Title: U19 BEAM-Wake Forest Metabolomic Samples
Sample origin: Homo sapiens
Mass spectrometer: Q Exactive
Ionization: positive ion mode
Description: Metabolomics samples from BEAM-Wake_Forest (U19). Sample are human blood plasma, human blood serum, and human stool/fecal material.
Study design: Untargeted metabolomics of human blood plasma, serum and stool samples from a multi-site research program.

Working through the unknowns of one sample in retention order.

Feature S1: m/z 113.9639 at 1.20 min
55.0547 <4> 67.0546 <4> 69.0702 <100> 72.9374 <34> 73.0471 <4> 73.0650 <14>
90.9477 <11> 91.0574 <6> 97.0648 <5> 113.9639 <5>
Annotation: Reads as iron adduct ion (FeC2H4NO+). A better scan would help confirm this.

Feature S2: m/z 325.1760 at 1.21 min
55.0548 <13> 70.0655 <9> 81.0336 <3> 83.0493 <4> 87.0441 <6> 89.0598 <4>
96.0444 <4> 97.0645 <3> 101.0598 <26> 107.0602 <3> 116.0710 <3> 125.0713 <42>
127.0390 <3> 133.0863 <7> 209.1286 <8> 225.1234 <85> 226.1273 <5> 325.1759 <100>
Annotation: Likely formula C16H24N2O5 ([M+H]+, ion C16H25N2O5+). A better scan would help confirm this.
Peaks:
- 55.0548: C4H7+
- 70.0655: C4H8N+
- 83.0493: C5H7O+
- 87.0441: C4H7O2+
- 89.0598: C4H9O2+
- 96.0444: C5H6NO+
- 101.0598: C5H9O2+
- 125.0713: C6H9N2O+
- 133.0863: C6H13O3+
- 209.1286: C11H17N2O2+
- 225.1234: C11H17N2O3+
- 325.1759: C16H25N2O5+ (precursor)

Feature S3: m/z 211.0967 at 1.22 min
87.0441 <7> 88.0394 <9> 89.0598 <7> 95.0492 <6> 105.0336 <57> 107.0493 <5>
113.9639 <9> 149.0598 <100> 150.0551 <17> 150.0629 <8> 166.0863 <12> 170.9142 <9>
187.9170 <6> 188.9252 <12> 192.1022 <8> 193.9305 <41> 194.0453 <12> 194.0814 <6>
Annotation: Likely formula C11H14O4 ([M+H]+, ion C11H15O4+).
Ranked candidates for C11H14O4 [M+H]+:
- 15% 2-(2-Hydroxyethoxy)ethyl benzoate, O=C(OCCOCCO)c1ccccc1
- 85% none of these
Peaks:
- 87.0441: C4H7O2+
- 89.0598: C4H9O2+
- 95.0492: C6H7O+
- 105.0336: C7H5O+
- 107.0493: C7H7O+
- 149.0598: C9H9O2+ (loss of C2H6O2)

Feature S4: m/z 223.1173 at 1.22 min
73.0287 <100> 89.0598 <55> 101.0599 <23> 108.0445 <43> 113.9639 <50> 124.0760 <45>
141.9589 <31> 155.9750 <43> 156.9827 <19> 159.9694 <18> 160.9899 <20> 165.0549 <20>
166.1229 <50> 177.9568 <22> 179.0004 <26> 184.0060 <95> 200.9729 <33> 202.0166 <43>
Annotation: Tentatively 2-[2-[2-(2-hydroxyethoxy)ethoxy]ethoxy]ethyl formate, O=COCCOCCOCCOCCO (C9H18O6, [M+H]+). Some main peaks are unassigned, so the spectrum may be mixed.

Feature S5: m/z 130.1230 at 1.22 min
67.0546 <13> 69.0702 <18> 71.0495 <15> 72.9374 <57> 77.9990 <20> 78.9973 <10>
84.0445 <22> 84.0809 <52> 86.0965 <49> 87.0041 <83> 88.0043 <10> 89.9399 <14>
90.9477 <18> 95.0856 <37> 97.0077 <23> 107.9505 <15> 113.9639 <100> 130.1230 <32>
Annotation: Tentative composition C7H16NO+. Some main peaks are unassigned, so the spectrum may be mixed.

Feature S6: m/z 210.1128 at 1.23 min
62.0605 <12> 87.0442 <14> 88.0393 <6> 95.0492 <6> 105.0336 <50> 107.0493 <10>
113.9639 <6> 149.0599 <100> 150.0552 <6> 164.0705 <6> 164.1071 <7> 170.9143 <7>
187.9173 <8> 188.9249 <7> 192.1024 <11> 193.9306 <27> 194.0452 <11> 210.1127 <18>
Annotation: Tentative composition C11H16NO3+.
Ranked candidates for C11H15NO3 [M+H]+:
- 26% N,N-bis(2-hydroxyethyl)benzamide, O=C(c1ccccc1)N(CCO)CCO
- 74% none of these
Peaks:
- 62.0605: C2H8NO+
- 87.0442: C4H7O2+
- 88.0393: C3H6NO2+
- 95.0492: C6H7O+
- 105.0336: C7H5O+
- 107.0493: C7H7O+
- 149.0599: C9H9O2+ (loss of C2H7NO)
- 150.0552: C8H8NO2+ (loss of C3H8O)
- 164.0705: C9H10NO2+ (loss of C2H6O)
- 164.1071: C10H14NO+ (loss of CH2O2)
- 192.1024: C11H14NO2+ (loss of H2O)
- 210.1127: C11H16NO3+ (precursor)

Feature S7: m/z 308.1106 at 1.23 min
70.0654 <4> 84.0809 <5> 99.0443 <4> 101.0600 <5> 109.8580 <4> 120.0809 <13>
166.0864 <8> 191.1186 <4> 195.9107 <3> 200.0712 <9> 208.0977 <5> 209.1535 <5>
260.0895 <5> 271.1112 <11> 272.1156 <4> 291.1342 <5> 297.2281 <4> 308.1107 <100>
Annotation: Tentative composition C13H19NNaO6+. Another ion of the same compound would help confirm this.
Peaks:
- 70.0654: C4H8N+
- 84.0809: C5H10N+
- 99.0443: C5H7O2+
- 101.0600: C5H9O2+
- 120.0809: C8H10N+
- 166.0864: C9H12NO2+
- 200.0712: C12H10NO2+
- 208.0977: C11H14NO3+
- 260.0895: C12H15NNaO4+ (loss of CH4O2)
- 308.1107: C13H19NNaO6+ (precursor)

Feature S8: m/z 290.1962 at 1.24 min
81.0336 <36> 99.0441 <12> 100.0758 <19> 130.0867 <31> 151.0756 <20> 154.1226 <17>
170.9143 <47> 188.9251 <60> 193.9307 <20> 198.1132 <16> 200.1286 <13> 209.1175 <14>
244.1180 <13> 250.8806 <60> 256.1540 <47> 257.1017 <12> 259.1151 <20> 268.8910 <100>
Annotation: Tentative composition C14H28NO5+. Some main peaks are unassigned, so the spectrum may be mixed.

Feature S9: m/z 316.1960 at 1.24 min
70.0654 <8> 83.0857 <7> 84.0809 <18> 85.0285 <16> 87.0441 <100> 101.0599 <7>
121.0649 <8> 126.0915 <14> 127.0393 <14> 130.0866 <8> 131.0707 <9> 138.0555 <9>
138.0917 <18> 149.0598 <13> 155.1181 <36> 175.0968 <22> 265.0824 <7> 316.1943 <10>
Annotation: By mass alone: 138.0917 C8H12NO+, 131.0707 C6H11O3+, 130.0866 C6H12NO2+, 127.0393 C6H7O3+, 126.0915 C7H12NO+, 101.0599 C5H9O2+, 87.0441 C4H7O2+, 85.0285 C4H5O2+, 84.0809 C5H10N+, 83.0857 C6H11+, 70.0654 C4H8N+. Commonly read as 84.0809 (lysine or pipecolate immonium), though other structures fit.

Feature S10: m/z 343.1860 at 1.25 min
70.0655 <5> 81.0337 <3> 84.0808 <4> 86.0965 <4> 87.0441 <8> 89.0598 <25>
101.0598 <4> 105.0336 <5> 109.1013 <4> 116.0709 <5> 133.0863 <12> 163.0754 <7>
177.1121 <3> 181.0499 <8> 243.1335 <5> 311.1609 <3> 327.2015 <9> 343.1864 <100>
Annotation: Tentative composition C16H27N2O6+. A better scan would help confirm this.
Peaks:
- 70.0655: C4H8N+
- 81.0337: C5H5O+
- 84.0808: C5H10N+
- 86.0965: C5H12N+
- 87.0441: C4H7O2+
- 89.0598: C4H9O2+
- 101.0598: C5H9O2+
- 105.0336: C7H5O+
- 109.1013: C8H13+
- 116.0709: C5H10NO2+
- 133.0863: C6H13O3+
- 163.0754: C10H11O2+
- 177.1121: C8H17O4+
- 181.0499: C9H9O4+
- 243.1335: C11H19N2O4+
- 311.1609: C15H23N2O5+ (loss of CH4O)
- 343.1864: C16H27N2O6+ (precursor)

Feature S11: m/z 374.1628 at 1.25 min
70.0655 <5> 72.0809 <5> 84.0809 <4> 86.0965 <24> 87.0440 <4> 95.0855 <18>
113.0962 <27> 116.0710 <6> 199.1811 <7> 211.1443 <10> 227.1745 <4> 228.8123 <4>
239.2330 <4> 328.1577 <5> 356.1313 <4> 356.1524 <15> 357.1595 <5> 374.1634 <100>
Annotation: Tentative composition C20H25ClN3O2+.
Peaks:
- 70.0655: C4H8N+
- 72.0809: C4H10N+
- 84.0809: C5H10N+
- 86.0965: C5H12N+
- 87.0440: C4H7O2+
- 95.0855: C7H11+
- 113.0962: C7H13O+
- 116.0710: C5H10NO2+
- 211.1443: C11H19N2O2+
- 328.1577: C19H23ClN3+ (loss of CH2O2)
- 356.1524: C20H23ClN3O+ (loss of H2O)
- 357.1595: C20H24ClN3O+•
- 374.1634: C20H25ClN3O2+ (precursor)

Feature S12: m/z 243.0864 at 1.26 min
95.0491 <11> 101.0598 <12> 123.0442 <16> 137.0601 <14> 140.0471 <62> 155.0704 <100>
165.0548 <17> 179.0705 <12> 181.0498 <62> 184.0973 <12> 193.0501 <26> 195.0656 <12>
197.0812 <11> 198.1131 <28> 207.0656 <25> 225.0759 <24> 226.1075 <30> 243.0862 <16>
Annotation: [M+H]+ of C11H14O6; a weak lead is 2,3-dihydroxy-1-(4-hydroxy-3,5-dimethoxyphenyl)propan-1-one, COc1cc(C(=O)C(O)CO)cc(OC)c1O or something close to it.
Ranked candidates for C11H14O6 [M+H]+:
- 42% 2,3-dihydroxy-1-(4-hydroxy-3,5-dimethoxyphenyl)propan-1-one, COc1cc(C(=O)C(O)CO)cc(OC)c1O
- 58% none of these
Peaks:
- 95.0491: C6H7O+
- 101.0598: C5H9O2+
- 123.0442: C7H7O2+
- 137.0601: C8H9O2+
- 140.0471: C7H8O3+•
- 155.0704: C8H11O3+ (loss of C3H4O3)
- 165.0548: C9H9O3+ (loss of C2H6O3)
- 179.0705: C10H11O3+ (loss of CH2O2 + H2O)
- 181.0498: C9H9O4+ (loss of C2H6O2)
- 193.0501: C10H9O4+ (loss of CH6O2)
- 195.0656: C10H11O4+ (loss of CH4O2)
- 197.0812: C10H13O4+ (loss of CH2O2)
- 207.0656: C11H11O4+ (loss of 2 H2O)
- 225.0759: C11H13O5+ (loss of H2O)
- 243.0862: C11H15O6+ (precursor)

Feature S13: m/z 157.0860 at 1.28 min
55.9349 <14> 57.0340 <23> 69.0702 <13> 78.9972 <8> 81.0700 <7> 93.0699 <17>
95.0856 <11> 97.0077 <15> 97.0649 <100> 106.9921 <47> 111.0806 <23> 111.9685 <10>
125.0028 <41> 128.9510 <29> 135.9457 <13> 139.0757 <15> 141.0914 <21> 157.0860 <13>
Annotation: Likely formula C8H12O3 ([M+H]+, ion C8H13O3+).
Peaks:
- 57.0340: C3H5O+
- 69.0702: C5H9+ (loss of C3H4O3)
- 81.0700: C6H9+ (loss of C2H4O3)
- 93.0699: C7H9+ (loss of CH2O2 + H2O)
- 95.0856: C7H11+ (loss of CH2O3)
- 97.0649: C6H9O+ (loss of C2H4O2)
- 111.0806: C7H11O+ (loss of CH2O2)
- 139.0757: C8H11O2+ (loss of H2O)
- 157.0860: C8H13O3+ (precursor)

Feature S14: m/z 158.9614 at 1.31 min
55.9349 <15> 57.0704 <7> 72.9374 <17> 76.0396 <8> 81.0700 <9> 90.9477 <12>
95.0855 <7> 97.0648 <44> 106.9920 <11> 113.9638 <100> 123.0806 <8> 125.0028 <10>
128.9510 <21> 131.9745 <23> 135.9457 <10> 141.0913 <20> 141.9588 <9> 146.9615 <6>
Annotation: Reads as inorganic or metal-containing ion.

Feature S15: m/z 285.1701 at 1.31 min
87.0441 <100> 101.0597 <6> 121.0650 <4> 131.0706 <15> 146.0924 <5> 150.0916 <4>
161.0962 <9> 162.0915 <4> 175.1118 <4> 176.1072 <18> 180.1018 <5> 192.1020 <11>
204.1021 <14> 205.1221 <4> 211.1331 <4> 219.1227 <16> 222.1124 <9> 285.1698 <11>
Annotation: Likely formula C15H24O5 ([M+H]+, ion C15H25O5+).
Peaks:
- 87.0441: C4H7O2+
- 101.0597: C5H9O2+
- 121.0650: C8H9O+
- 131.0706: C6H11O3+
- 175.1118: C12H15O+
- 211.1331: C12H19O3+ (loss of C3H6O2)
- 219.1227: C10H19O5+ (loss of C5H6)
- 285.1698: C15H25O5+ (precursor)

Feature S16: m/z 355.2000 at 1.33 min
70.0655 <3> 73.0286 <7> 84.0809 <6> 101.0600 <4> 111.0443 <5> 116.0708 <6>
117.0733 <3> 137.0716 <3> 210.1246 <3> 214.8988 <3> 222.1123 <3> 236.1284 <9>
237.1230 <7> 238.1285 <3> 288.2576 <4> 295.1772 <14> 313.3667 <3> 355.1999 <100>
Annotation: By mass alone: 137.0716 C7H9N2O+, 116.0708 C5H10NO2+, 111.0443 C6H7O2+, 101.0600 C5H9O2+, 84.0809 C5H10N+, 73.0286 C3H5O2+, 70.0655 C4H8N+. Commonly read as 84.0809 (lysine or pipecolate immonium), 70.0655 (proline immonium), though other structures fit.

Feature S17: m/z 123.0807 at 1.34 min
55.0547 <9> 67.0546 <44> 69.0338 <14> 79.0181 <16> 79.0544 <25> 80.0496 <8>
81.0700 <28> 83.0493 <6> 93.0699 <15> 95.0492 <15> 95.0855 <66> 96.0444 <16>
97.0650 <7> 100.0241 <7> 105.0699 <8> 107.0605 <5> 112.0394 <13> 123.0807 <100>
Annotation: Likely formula C8H10O ([M+H]+, ion C8H11O+).
Peaks:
- 55.0547: C4H7+ (loss of C4H4O)
- 67.0546: C5H7+ (loss of C3H4O)
- 69.0338: C4H5O+ (loss of C4H6)
- 79.0181: C5H3O+ (loss of C3H8)
- 79.0544: C6H7+ (loss of C2H4O)
- 81.0700: C6H9+ (loss of C2H2O)
- 83.0493: C5H7O+ (loss of C3H4)
- 93.0699: C7H9+ (loss of CH2O)
- 95.0492: C6H7O+ (loss of C2H4)
- 95.0855: C7H11+ (loss of CO)
- 97.0650: C6H9O+ (loss of C2H2)
- 105.0699: C8H9+ (loss of H2O)
- 123.0807: C8H11O+ (precursor)

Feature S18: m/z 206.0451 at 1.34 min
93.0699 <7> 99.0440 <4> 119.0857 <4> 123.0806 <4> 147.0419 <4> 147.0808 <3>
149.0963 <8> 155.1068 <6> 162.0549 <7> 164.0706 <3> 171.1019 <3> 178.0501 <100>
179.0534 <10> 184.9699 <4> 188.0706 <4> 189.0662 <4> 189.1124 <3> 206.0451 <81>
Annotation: Tentatively xanthurenic acid, O=C(O)c1cc(O)c2cccc(O)c2n1 (C10H7NO4, [M+H]+). A better scan would help confirm this.
Ranked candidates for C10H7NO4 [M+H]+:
- 54% xanthurenic acid, O=C(O)c1cc(O)c2cccc(O)c2n1
- 46% none of these
Peaks:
- 162.0549: C9H8NO2+ (loss of CO2)
- 178.0501: C9H8NO3+ (loss of CO)
- 206.0451: C10H8NO4+ (precursor)

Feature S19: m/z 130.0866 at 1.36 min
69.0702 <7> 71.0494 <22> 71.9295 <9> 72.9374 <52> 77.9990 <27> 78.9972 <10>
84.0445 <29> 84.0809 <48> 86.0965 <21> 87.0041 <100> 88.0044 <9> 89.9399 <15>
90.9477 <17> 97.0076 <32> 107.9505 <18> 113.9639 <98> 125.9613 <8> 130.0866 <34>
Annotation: Likely formula C6H11NO2 ([M+H]+, ion C6H12NO2+). Some main peaks are unassigned, so the spectrum may be mixed.

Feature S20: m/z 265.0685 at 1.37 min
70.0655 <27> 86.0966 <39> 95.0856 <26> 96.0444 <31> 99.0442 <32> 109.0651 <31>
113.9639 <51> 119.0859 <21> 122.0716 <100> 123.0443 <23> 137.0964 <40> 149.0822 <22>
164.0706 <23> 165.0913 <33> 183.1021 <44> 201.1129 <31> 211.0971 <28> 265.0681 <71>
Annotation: By mass alone: 165.0913 C10H13O2+, 137.0964 C9H13O+, 123.0443 C7H7O2+, 122.0716 C6H8N3+, 109.0651 C7H9O+, 99.0442 C5H7O2+, 96.0444 C5H6NO+, 95.0856 C7H11+, 86.0966 C5H12N+, 70.0655 C4H8N+. Commonly read as 86.0966 (leucine or isoleucine immonium), 70.0655 (proline immonium), though other structures fit.

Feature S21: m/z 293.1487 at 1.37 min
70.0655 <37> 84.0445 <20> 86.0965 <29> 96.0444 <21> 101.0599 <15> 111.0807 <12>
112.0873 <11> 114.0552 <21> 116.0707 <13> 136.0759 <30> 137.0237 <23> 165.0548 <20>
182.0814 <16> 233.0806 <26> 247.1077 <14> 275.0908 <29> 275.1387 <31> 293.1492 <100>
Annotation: Tentative composition C15H21N2O4+.
Peaks:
- 70.0655: C4H8N+
- 84.0445: C4H6NO+
- 86.0965: C5H12N+
- 96.0444: C5H6NO+
- 101.0599: C5H9O2+
- 111.0807: C7H11O+
- 114.0552: C5H8NO2+
- 116.0707: C5H10NO2+
- 136.0759: C8H10NO+
- 137.0237: C7H5O3+
- 165.0548: C9H9O3+
- 182.0814: C9H12NO3+
- 233.0806: C13H13O4+ (loss of C2H8N2)
- 247.1077: C13H15N2O3+ (loss of C2H6O)
- 275.1387: C15H19N2O3+ (loss of H2O)
- 293.1492: C15H21N2O4+ (precursor)

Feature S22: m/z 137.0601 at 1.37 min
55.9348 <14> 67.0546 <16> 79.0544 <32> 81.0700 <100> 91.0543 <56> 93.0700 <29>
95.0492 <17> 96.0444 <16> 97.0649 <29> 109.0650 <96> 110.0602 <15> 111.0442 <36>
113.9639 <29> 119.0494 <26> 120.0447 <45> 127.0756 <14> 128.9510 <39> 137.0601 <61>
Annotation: Mass differences fit H2O to 119.0494, CO to 109.0650, CO2 to 93.0700, CH2O2 to 91.0543. Tentative formulas, best first: C8H9O2+ (59% of fragment height). If C8H9O2+: main product ions: 119.0494 C8H7O+, 111.0442 C6H7O2+, 109.0650 C7H9O+, 95.0492 C6H7O+, 93.0700 C7H9+, 91.0543 C7H7+, 81.0700 C6H9+, 79.0544 C6H7+, 67.0546 C5H7+. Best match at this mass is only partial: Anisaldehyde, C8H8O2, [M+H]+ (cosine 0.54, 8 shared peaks).

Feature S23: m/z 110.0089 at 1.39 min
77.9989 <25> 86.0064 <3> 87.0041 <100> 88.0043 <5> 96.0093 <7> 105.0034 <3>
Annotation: Reads as magnesium adduct ion (MgC3H4NO2+).

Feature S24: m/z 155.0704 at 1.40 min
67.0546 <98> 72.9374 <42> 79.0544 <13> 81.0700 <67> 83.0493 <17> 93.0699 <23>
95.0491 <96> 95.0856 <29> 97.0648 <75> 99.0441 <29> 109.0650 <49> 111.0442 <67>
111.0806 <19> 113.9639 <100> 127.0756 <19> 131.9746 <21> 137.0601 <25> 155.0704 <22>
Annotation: Ion formula C8H11O3+; adduct and structure open.
Peaks:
- 67.0546: C5H7+ (loss of C3H4O3)
- 79.0544: C6H7+ (loss of C2H4O3)
- 81.0700: C6H9+ (loss of C2H2O3)
- 83.0493: C5H7O+ (loss of C3H4O2)
- 93.0699: C7H9+ (loss of CH2O3)
- 95.0491: C6H7O+ (loss of C2H4O2)
- 97.0648: C6H9O+ (loss of C2H2O2)
- 99.0441: C5H7O2+ (loss of C3H4O)
- 109.0650: C7H9O+ (loss of CH2O2)
- 111.0442: C6H7O2+ (loss of C2H4O)
- 111.0806: C7H11O+ (loss of CO2)
- 127.0756: C7H11O2+ (loss of CO)
- 137.0601: C8H9O2+ (loss of H2O)
- 155.0704: C8H11O3+ (precursor)

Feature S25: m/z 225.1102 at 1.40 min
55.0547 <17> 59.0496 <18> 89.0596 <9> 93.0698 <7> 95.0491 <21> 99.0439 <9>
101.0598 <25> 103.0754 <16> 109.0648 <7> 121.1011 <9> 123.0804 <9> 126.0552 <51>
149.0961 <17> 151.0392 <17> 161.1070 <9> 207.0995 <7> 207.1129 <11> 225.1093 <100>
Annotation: Likely formula C10H18O4 ([M+Na]+, ion C10H18NaO4+). A better scan would help confirm this.
Peaks:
- 55.0547: C4H7+
- 59.0496: C3H7O+
- 89.0596: C4H9O2+
- 93.0698: C7H9+
- 95.0491: C6H7O+
- 99.0439: C5H7O2+
- 101.0598: C5H9O2+
- 103.0754: C5H11O2+
- 109.0648: C7H9O+
- 121.1011: C9H13+
- 123.0804: C8H11O+
- 149.0961: C10H13O+ (loss of H5NaO3)
- 207.0995: C10H16NaO3+ (loss of H2O)
- 225.1093: C10H18NaO4+ (precursor)
